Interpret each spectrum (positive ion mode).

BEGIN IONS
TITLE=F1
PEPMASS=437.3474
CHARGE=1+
437.3494 100 C24H45N4O3+ precursor
158.0928 28 C6H12N3O2+
95.0858 15 C7H11+
107.0856 14 C8H11+
93.0701 13 C7H9+
121.1013 13 C9H13+
81.0702 12 C6H9+
175.1194 11 C6H15N4O2+
119.0860 11 C9H11+
117.0697 10 C9H9+
143.0856 10 C11H11+
211.1493 9 C16H19+
70.0654 9 C4H8N+
109.1017 9 C8H13+
131.0858 9 C10H11+
91.0542 8 C7H7+
147.1166 8 C11H15+
420.3257 8
135.1169 8 C10H15+
112.0871 8 C5H10N3+
116.0705 7 C5H10NO2+
145.1011 7 C11H13+
END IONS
Best ion formula, uncertain: C24H45N4O3+. This scan alone may not settle the call. Estimated probability 0.66. Eluted at 359 s.

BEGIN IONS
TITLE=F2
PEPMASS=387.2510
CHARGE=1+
387.2512 100 C22H36NaO4+ precursor
105.0700 12 C8H9+
278.8688 3
121.1012 3 C9H13+
313.1189 2
83.0494 2 C5H7O+
84.0650 2
149.1320 2 C11H17+
109.0649 2 C7H9O+
END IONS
Best ion formula, uncertain: C22H36NaO4+. This scan alone may not settle the call. Estimated probability 0.69. Eluted at 360 s.
Candidates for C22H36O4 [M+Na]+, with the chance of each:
CC=C(C)CC(C)C(O)C(C)C(=O)C(C)C=C(C)C=CCC(C)C(=O)O: 12%
none of these: 88%

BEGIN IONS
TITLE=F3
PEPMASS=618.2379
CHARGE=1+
148.0040 100 C2H7NNaO3S+
395.2572 30
502.2594 23
520.2746 20
484.2493 17 C25H40O7S+•
140.0684 5 C5H11NNaO2+
538.2813 4 C26H45NNaO7S+ (loss of SO3)
503.2568 4
354.2149 4
283.8642 3
575.4778 3
111.0941 3
213.8385 3
263.1549 3
75.0105 3
END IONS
[M+Na]+ of C26H45NO10S2; a weak lead is 3-Sulfocholyltaurine, CC(CCC(=O)NCCS(=O)(=O)O)C1CCC2C3C(O)CC4CC(OS(=O)(=O)O)CCC4(C)C3CC(O)C12C or something close to it. Likely class: Steroids and steroid derivatives. Estimated probability 0.51. Eluted at 360 s.
Candidates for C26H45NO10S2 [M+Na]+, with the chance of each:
3-Sulfocholyltaurine, CC(CCC(=O)NCCS(=O)(=O)O)C1CCC2C3C(O)CC4CC(OS(=O)(=O)O)CCC4(C)C3CC(O)C12C: 14%
CC(CCC(=O)NCCS(=O)(=O)O)C1CCC2C3C(OS(=O)(=O)O)CC4CC(O)CCC4(C)C3CC(O)C12C: 9%
CC(CCC(=O)NCCS(=O)(=O)O)C1CCC2C3C(OS(=O)(=O)O)C(O)C4CC(O)CCC4(C)C3CCC12C: 7%
none of these: 70%

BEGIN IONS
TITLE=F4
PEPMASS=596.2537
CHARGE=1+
462.2676 100
126.0222 91 C2H8NO3S+
337.2546 67 C21H37OS+
319.2419 51 C24H31+
208.0638 32 C7H14NO4S+
209.1319 26 C16H17+
227.1435 24 C16H19O+
463.2712 12
338.2568 10
105.0696 9 C8H9+
213.1652 7
85.0647 7 C5H9O+
93.0702 7 C7H9+
131.9752 6 C3H2NO3S+
229.1592 6 C16H21O+
134.9062 6
215.1798 6 C16H23+
95.0858 6 C7H11+
END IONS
The ion is C26H46NO10S2+. Likely class: Steroids and steroid derivatives. Estimated probability 0.96. Eluted at 360 s.

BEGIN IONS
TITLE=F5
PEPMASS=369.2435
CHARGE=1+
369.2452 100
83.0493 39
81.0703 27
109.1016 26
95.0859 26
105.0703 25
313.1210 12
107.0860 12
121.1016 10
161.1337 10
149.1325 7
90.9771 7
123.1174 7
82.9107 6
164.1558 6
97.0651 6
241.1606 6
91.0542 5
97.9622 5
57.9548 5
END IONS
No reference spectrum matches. Formula candidates: C24H33O3+, score 0.49. Small ions: 149.1325 C11H17+, 123.1174 C9H15+, 121.1016 C9H13+, 109.1016 C8H13+, 107.0860 C8H11+, 105.0703 C8H9+, 97.0651 C6H9O+, 95.0859 C7H11+, 91.0542 C7H7+, 83.0493 C5H7O+, 81.0703 C6H9+. Eluted at 361 s.

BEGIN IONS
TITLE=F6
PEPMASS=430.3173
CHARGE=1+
148.0607 100 C5H10NO4+
130.0499 88 C5H8NO3+
84.0448 38 C4H6NO+
102.0549 26 C4H8NO2+
90.9769 24
95.0857 12 C7H11+
81.0702 10 C6H9+
158.9643 8
126.0223 7
69.0703 7 C5H9+
148.0041 6
408.4290 6
151.0758 6 C9H11O2+
135.1173 6 C10H15+
196.9432 6
141.0708 5 C11H9+
179.0132 5
133.1006 5 C10H13+
137.9841 5
END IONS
[M+H]+ of C23H43NO6; a weak lead is 2-(12-hydroxyoctadecanoylamino)pentanedioic acid, CCCCCCC(O)CCCCCCCCCCC(=O)NC(CCC(=O)O)C(=O)O or something close to it. Likely class: Carboxylic acids and derivatives. Estimated probability 0.52. Eluted at 361 s.
Candidates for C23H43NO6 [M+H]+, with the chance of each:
2-(12-hydroxyoctadecanoylamino)pentanedioic acid, CCCCCCC(O)CCCCCCCCCCC(=O)NC(CCC(=O)O)C(=O)O: 33%
3-hydroxyoctadecanoyl glutamic acid, CCCCCCCCCCCCCCCC(O)CC(=O)NC(CCC(=O)O)C(=O)O (in silico): 6%
none of these: 61%

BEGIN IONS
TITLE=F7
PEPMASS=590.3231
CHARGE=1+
104.1070 100 C5H14NO+
301.1539 31 C13H27NaO4P+
162.1126 21 C7H16NO3+
531.2482 18 C27H41NaO7P+ (loss of C3H9N)
86.0965 17 C5H12N+
146.9819 8 C2H5NaO4P+
433.2764 4
386.0569 4
92.0666 4
59.8974 3
END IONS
A weak lead: LPC 22:6, C30H50NO7P, [M+Na]+. Estimated probability 0.58. Eluted at 363 s.

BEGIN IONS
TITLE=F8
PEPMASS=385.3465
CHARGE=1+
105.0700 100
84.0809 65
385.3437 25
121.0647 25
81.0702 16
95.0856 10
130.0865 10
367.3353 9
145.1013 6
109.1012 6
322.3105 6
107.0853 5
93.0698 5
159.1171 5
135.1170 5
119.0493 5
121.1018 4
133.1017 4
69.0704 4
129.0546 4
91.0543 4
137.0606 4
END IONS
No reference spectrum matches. No confident formula. Small ions: 145.1013 C11H13+, 130.0865 C6H12NO2+, 121.0647 C8H9O+, 109.1012 C8H13+, 107.0853 C8H11+, 105.0700 C8H9+, 95.0856 C7H11+, 93.0698 C7H9+, 84.0809 C5H10N+, 81.0702 C6H9+. Often a marker: 84.0809 (lysine or pipecolate immonium); isomers are possible. Eluted at 365 s.

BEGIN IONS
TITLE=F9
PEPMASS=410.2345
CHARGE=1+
364.2271 100 C24H30NO2+ (loss of CH2O2)
392.2250 75
135.0807 28 C9H11O+
229.1603 15
365.2322 12
81.0700 11 C6H9+
133.1013 10 C10H13+
149.0966 10 C10H13O+
357.2792 10
346.2707 10
107.0857 9 C8H11+
95.0856 8 C7H11+
121.1014 8 C9H13+
135.1164 8 C10H15+
175.1480 7 C13H19+
84.0813 7 C5H10N+
93.0706 7 C7H9+
149.1316 7
173.1325 7 C13H17+
108.0511 7
158.9868 6
69.0704 5 C5H9+
END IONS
Best ion formula, uncertain: C25H32NO4+. Estimated probability 0.50. Eluted at 365 s.

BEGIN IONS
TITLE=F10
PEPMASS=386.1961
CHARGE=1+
105.0700 100 C8H9+
84.0809 31
121.0649 17 C8H9O+
129.0548 7 C6H9O3+
93.0700 7 C7H9+
85.0843 3
81.0701 3
109.1015 3
95.0858 2
106.0734 2
130.0859 2
145.1012 2
185.0961 2
249.1118 2
119.0857 2
121.1012 2
119.0493 2
133.1012 2
69.0338 2
83.0492 2
67.0547 2
95.0490 1
END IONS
Best ion formula, uncertain: C22H28NO5+. Estimated probability 0.78. Eluted at 366 s.

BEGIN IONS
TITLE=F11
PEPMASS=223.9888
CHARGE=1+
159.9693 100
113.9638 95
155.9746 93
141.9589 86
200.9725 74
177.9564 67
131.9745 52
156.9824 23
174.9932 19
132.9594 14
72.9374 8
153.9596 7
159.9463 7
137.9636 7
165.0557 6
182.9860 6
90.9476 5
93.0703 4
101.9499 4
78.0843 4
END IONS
Likely inorganic or metal-containing ion. Estimated probability 0.80. Eluted at 368 s.

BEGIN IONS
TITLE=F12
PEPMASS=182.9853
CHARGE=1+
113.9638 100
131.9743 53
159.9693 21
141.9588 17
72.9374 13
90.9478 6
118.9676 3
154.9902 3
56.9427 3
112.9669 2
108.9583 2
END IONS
Likely inorganic or metal-containing ion. Estimated probability 0.80. Eluted at 369 s.

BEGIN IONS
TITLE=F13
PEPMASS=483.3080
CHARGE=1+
483.3060 100 C28H44NaO5+ precursor
299.2581 8 C18H35O3+
155.0103 7
311.2578 4 C19H35O3+
441.2368 3
81.0702 3 C6H9+
95.0854 3 C7H11+
88.0395 3
426.2474 3
465.2997 2 C28H42NaO4+ (loss of H2O)
306.2475 2
292.1903 2
247.0583 2 C11H12NaO5+
427.1479 2
363.7941 2
80.9477 2
149.0954 2 C10H13O+
69.0702 2 C5H9+
175.9274 2
END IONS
Best ion formula, uncertain: C28H44NaO5+. Another ion of the same compound would help confirm this. Estimated probability 0.84. Eluted at 369 s.

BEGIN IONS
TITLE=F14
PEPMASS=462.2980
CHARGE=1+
308.2944 100 C20H38NO+
290.2842 88 C20H36N+
462.3006 59 C23H45NO6P+ precursor
444.2884 46 C23H43NO5P+ (loss of H2O)
130.0500 43 C5H8NO3+
95.0856 38 C7H11+
81.0701 37 C6H9+
109.1011 24 C8H13+
126.0218 23
67.0546 22 C5H7+
121.1010 22 C9H13+
149.0963 22 C10H13O+
107.0856 16 C8H11+
93.0701 15 C7H9+
291.2875 14
69.0703 13 C5H9+
135.1169 12 C10H15+
70.0655 12 C4H8N+
388.2614 11 C20H39NO4P+ (loss of C3H6O2)
98.9843 11 H4O4P+
133.1016 11 C10H13+
147.1173 11 C11H15+
END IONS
Probably LPE O-18:3, C23H44NO6P, as [M+H]+. This scan alone may not settle the call. Estimated probability 0.78. Eluted at 369 s.

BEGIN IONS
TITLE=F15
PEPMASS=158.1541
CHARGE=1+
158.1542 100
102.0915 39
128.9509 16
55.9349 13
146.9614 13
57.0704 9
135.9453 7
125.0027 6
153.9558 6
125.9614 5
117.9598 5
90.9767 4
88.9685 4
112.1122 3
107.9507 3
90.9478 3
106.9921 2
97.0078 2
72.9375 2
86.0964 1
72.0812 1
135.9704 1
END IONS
Likely formula C9H19NO ([M+H]+, ion C9H20NO+). Eluted at 371 s.

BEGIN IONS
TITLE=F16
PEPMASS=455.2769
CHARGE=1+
155.0106 100 C3H8O5P+
98.9843 43 H4O4P+
173.0212 15 C3H10O6P+
229.0474 13 C6H14O7P+
69.0703 6 C5H9+
97.1014 6 C7H13+
83.0857 6 C6H11+
57.0704 5 C4H9+
57.0341 4 C3H5O+
71.0859 4
81.0699 4
109.1011 3
447.3468 3
85.1014 3
111.1171 3
95.0857 3
55.0549 3
313.2733 2
121.1017 2
111.0806 2
123.0805 1
156.0142 1
END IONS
A weak lead: LPG O-15:1, C21H43O8P, [M+H]+. Estimated probability 0.51. Eluted at 371 s.

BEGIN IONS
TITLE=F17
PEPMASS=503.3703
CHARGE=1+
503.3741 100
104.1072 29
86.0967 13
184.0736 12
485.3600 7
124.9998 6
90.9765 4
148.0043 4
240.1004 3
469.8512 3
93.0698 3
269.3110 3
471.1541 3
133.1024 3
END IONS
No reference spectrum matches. No confident formula. Precursor loses H2O to 485.3600. Small ions: 104.1072 C5H14NO+, 93.0698 C7H9+, 86.0967 C5H12N+. Often a marker: 104.1072 (choline); isomers are possible. Eluted at 371 s.

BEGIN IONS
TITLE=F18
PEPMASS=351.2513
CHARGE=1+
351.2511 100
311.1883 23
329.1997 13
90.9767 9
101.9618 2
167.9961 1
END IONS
The ion is C19H36NaO4+. Another ion of the same compound would help confirm this. Eluted at 372 s.

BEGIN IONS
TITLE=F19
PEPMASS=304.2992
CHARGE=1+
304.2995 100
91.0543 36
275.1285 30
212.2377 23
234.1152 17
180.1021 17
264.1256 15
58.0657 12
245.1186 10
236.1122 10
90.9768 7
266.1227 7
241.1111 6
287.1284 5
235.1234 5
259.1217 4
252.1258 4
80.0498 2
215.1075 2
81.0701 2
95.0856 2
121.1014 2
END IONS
The ion is C21H38N+. Eluted at 372 s.

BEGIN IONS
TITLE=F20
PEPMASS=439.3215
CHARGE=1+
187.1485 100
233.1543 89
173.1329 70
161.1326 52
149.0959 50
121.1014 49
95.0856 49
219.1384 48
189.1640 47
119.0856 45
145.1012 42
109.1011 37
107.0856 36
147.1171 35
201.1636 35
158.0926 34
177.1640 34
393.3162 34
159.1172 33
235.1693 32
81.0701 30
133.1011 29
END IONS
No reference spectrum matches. No confident formula. Precursor loses CH2O2 to 393.3162. Small ions: 173.1329 C13H17+, 161.1326 C12H17+, 159.1172 C12H15+, 158.0926 C6H12N3O2+, 147.1171 C11H15+, 145.1012 C11H13+, 133.1011 C10H13+, 121.1014 C9H13+, 119.0856 C9H11+, 109.1011 C8H13+, 107.0856 C8H11+, 95.0856 C7H11+, 81.0701 C6H9+. Eluted at 372 s.

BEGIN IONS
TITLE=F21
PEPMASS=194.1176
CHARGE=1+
194.1177 100 C11H16NO2+ precursor
135.0441 53 C8H7O2+ (loss of C3H9N)
58.0656 17 C3H8N+
107.0492 2
136.0473 1
89.0599 1
111.9683 1
END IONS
[M]+ of C11H16NO2; best candidate, uncertain: (4-carboxyphenyl)methyl-trimethylazanium, C[N+](C)(C)Cc1ccc(C(=O)O)cc1. Estimated probability 0.58. Eluted at 375 s.
Candidates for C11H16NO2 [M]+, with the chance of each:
(4-carboxyphenyl)methyl-trimethylazanium, C[N+](C)(C)Cc1ccc(C(=O)O)cc1: 58%
(3-carboxyphenyl)methyl-trimethylazanium, C[N+](C)(C)Cc1cccc(C(=O)O)c1: 6%
none of these: 36%

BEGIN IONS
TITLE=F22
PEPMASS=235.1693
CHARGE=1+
235.1694 100 C15H23O2+ precursor
179.1066 23 C11H15O2+ (loss of C4H8)
57.0704 19 C4H9+
170.9579 3
126.0549 3
152.9474 2
138.0550 2
188.2394 1
END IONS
[M+H]+ of C15H22O2; best candidate, uncertain: 3,5-Ditert-butyl-4-hydroxybenzaldehyde, CC(C)(C)c1cc(C=O)cc(C(C)(C)C)c1O. Estimated probability 0.69. Eluted at 376 s.
Candidates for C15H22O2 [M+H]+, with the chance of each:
3,5-Ditert-butyl-4-hydroxybenzaldehyde, CC(C)(C)c1cc(C=O)cc(C(C)(C)C)c1O: 69%
3,5-Di-tert-butylsalicylaldehyde, CC(C)(C)c1cc(C=O)c(O)c(C(C)(C)C)c1: 19%
3,5-Di-tert-butylbenzoic acid, CC(C)(C)c1cc(C(=O)O)cc(C(C)(C)C)c1: 3%
none of these: 9%
